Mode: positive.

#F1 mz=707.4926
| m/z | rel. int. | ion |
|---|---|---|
| 89.059 | 3 | C4H9O2+ |
| 105.068 | 1 |  |
| 117.071 | 1 |  |
| 133.085 | 3 | C6H13O3+ |
| 159.111 | 1 |  |
| 161.134 | 1 |  |
| 171.117 | 1 | C13H15+ |
| 177.108 | 1 |  |
| 247.208 | 1 |  |
| 255.232 | 1 | C16H31O2+ |
| 291.235 | 1 |  |
| 345.276 | 1 |  |
| 525.330 | 1 |  |
| 704.541 | 1 |  |
| 705.467 | 1 |  |
| 705.966 | 1 |  |
| 707.491 | 100 | precursor |
ID: Tentatively CCCCCCCCCCCCCOCCOCCOCCOCCOCCOCCOCCOCCOCCOCCOCCO or a related isomer (C35H72O12, [M+Na]+). Class: Organooxygen compounds. This ion alone may not settle the call. Estimated probability 0.50. RT = 297 s

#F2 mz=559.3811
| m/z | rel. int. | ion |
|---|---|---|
| 80.054 | 1 |  |
| 81.071 | 1 | C6H9+ |
| 89.059 | 3 | C4H9O2+ |
| 91.055 | 2 | C7H7+ |
| 93.068 | 1 |  |
| 95.086 | 2 | C7H11+ |
| 119.085 | 2 | C9H11+ |
| 124.080 | 1 |  |
| 133.088 | 5 |  |
| 146.096 | 1 |  |
| 147.117 | 1 | C11H15+ |
| 149.131 | 2 |  |
| 161.131 | 1 | C12H17+ |
| 175.149 | 2 |  |
| 177.112 | 1 | C8H17O4+ |
| 177.163 | 2 | C13H21+ |
| 259.241 | 10 | C19H31+ |
| 260.249 | 2 | C19H32+• |
| 317.281 | 2 | C20H38NaO+ |
| 319.263 | 2 |  |
| 379.282 | 3 | C21H40NaO4+ |
| 559.383 | 100 | precursor |
ID: Tentatively CCCCCCCCCCCCCC(=O)OCCOCCOCCOCCOCCOCCOCCO or a related isomer (C28H56O9, [M+Na]+). This ion alone may not settle the call. Estimated probability 0.68. RT = 309 s

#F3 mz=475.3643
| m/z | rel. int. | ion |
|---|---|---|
| 81.070 | 12 | C6H9+ |
| 89.059 | 4 |  |
| 98.982 | 4 |  |
| 103.036 | 4 |  |
| 103.077 | 3 |  |
| 109.100 | 4 | C8H13+ |
| 112.123 | 7 |  |
| 137.099 | 6 |  |
| 149.133 | 4 |  |
| 151.152 | 3 |  |
| 163.100 | 5 |  |
| 164.149 | 5 |  |
| 184.127 | 7 |  |
| 216.115 | 4 |  |
| 273.264 | 3 |  |
| 275.268 | 5 |  |
| 293.291 | 4 |  |
| 311.294 | 100 | C20H39O2+ |
| 312.296 | 21 |  |
| 322.293 | 5 |  |
| 327.045 | 5 |  |
| 437.325 | 3 |  |
ID: [M+H]+ of C26H50O7; probably 2-[2-[2-(2-octadecanoyloxyethoxy)ethoxy]ethoxy]acetic acid, CCCCCCCCCCCCCCCCCC(=O)OCCOCCOCCOCC(=O)O or a near isomer. Class: Carboxylic acids and derivatives. Estimated probability 0.76. RT = 402 s.
Possible structures for C26H50O7 [M+H]+ (probability): 2-[2-[2-(2-octadecanoyloxyethoxy)ethoxy]ethoxy]acetic acid, CCCCCCCCCCCCCCCCCC(=O)OCCOCCOCCOCC(=O)O, p=0.76; none of these, p=0.24

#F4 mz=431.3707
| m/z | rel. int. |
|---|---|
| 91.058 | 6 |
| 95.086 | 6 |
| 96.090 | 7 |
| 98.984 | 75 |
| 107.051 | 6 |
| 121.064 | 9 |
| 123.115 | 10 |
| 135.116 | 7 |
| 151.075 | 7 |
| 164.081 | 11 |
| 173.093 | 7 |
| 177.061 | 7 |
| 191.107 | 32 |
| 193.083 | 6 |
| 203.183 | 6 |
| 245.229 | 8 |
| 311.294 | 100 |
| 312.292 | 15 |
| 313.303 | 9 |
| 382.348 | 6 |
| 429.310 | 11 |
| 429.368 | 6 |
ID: Fragments with one fitting formula: 135.116 C10H15+, 95.086 C7H11+. RT = 453 s

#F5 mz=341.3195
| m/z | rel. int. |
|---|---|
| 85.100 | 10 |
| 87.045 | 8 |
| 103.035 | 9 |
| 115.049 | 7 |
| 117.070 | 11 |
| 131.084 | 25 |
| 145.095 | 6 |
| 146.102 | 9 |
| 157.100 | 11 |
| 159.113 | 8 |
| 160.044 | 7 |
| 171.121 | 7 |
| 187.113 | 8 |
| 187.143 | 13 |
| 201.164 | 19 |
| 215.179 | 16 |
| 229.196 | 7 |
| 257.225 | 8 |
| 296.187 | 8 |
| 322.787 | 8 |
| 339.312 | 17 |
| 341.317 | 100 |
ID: Fragments with one fitting formula: 157.100 C12H13+, 117.070 C9H9+, 85.100 C6H13+. RT = 470 s

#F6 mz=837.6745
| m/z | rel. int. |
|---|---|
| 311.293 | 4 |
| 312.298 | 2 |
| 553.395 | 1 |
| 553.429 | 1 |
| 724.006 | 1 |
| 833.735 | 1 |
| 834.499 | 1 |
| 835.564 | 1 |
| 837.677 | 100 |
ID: Best ion formula, uncertain: C48H94NaO9+. RT = 593 s

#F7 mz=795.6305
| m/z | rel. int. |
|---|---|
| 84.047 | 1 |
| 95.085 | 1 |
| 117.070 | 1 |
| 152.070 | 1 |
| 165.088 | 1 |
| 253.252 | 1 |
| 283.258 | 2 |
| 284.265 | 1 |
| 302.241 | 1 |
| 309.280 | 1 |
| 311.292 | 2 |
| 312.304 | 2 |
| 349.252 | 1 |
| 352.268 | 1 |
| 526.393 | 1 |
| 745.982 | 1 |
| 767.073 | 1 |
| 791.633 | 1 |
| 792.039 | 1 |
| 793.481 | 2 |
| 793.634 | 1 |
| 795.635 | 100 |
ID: Fragments with one fitting formula: 117.070 C9H9+, 95.085 C7H11+. RT = 600 s

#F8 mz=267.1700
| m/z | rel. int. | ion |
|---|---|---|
| 81.072 | 16 |  |
| 89.063 | 11 |  |
| 98.983 | 100 | H4O4P+ |
| 116.992 | 15 |  |
| 121.032 | 15 |  |
| 133.075 | 4 |  |
| 182.036 | 6 |  |
| 226.254 | 8 |  |
| 227.947 | 13 |  |
| 238.927 | 8 |  |
ID: Ion formula C12H28O4P+; adduct and structure open. Class: Organic phosphoric acids and derivatives. A better scan would help confirm this. Estimated probability 0.96. RT = 697 s.
Possible structures for C12H27O4P [M+H]+ (probability): Tributyl phosphate, CCCCOP(=O)(OCCCC)OCCCC, p=0.31; Triisobutyl phosphate, CC(C)COP(=O)(OCC(C)C)OCC(C)C, p=0.05; none of these, p=0.64

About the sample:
Organism or sample type: Homo sapiens
Acquired on: maXis
Study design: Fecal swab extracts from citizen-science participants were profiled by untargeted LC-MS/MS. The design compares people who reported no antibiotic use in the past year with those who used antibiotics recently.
Extract: 90% ethanol
Material: feces (swab extract)
Method: RP C18 LC-MS/MS positive, maXis qTOF
Study: AMG 500 antibiotics 09222016
Keywords: Fecal, American Gut, antibiotic
Repository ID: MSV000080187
